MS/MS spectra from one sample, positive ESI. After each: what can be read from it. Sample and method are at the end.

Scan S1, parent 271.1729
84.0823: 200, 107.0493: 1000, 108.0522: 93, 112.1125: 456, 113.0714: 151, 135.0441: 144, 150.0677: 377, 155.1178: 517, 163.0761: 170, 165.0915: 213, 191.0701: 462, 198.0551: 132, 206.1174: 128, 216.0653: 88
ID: Small ions: 112.1125 C7H14N+. tR 3.1 min.

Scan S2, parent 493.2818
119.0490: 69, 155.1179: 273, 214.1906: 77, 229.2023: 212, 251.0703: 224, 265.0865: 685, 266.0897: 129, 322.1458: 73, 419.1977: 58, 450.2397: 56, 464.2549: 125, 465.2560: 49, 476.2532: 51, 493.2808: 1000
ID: [M+H]+ of C28H36N4O4; a weak lead is O=C1C2c3cc(ccc3OC2c2ccc(O)cc2)C2CC(O)=NCCCN1CCCCNCCCN2 or something close to it. (p = 0.51). tR 3.2 min.
Candidates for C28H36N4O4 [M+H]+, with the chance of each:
- O=C1C2c3cc(ccc3OC2c2ccc(O)cc2)C2CC(O)=NCCCN1CCCCNCCCN2 (35%)
- O=C1CC2NCCCNCCCCN(CCCN1)C(=O)C=Cc1ccc(O)c(c1)Oc1ccc2cc1 (12%)
- O=C1CC2NCCCNCCCCN(CCCN1)C(=O)C1c3c(cccc32)OC1c1ccc(O)cc1 (11%)
- O=C1CC2NCCCCNCCCN(CCCN1)C(=O)C1c3cc2ccc3OC1c1ccc(O)cc1 (6%)
- not listed (36%)
Peak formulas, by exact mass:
- 119.0490 C8H7O+
- 155.1179 C8H15N2O+
- 214.1906 C11H24N3O+
- 229.2023 C11H25N4O+
- 251.0703 C16H11O3+
- 265.0865 C17H13O3+
- 322.1458 C20H20NO3+ (loss of C8H17N3O)
- 419.1977 C25H27N2O4+ (loss of C3H10N2)
- 450.2397 C26H32N3O4+ (loss of C2H5N)
- 464.2549 C27H34N3O4+ (loss of CH3N)
- 476.2532 C28H34N3O4+ (loss of NH3)
- 493.2808 precursor

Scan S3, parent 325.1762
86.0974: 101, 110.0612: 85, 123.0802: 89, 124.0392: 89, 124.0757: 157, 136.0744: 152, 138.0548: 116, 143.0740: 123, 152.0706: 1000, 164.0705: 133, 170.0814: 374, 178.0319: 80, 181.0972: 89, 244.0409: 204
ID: Best ion formula, uncertain: C16H25N2O5+. The call may need more than this one scan. (p = 0.63). tR 3.4 min.
Peak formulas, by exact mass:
- 86.0974 C5H12N+
- 110.0612 C6H8NO+
- 123.0802 C8H11O+
- 124.0392 C6H6NO2+
- 124.0757 C7H10NO+
- 136.0744 C8H10NO+ (loss of C8H15NO4)
- 138.0548 C7H8NO2+ (loss of C9H17NO3)
- 152.0706 C8H10NO2+ (loss of C8H15NO3)
- 164.0705 C9H10NO2+ (loss of C7H15NO3)
- 170.0814 C8H12NO3+ (loss of C8H13NO2)
- 181.0972 C9H13N2O2+ (loss of C7H12O3)

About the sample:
Species: Mus musculus
MS platform: maXis
Preparation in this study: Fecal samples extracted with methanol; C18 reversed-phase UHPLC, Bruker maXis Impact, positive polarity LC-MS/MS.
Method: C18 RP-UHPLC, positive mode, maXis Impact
Extract: methanol
Material: feces
Study: SEED Mouse Fecal
Tags: mouse, fecal, SEED
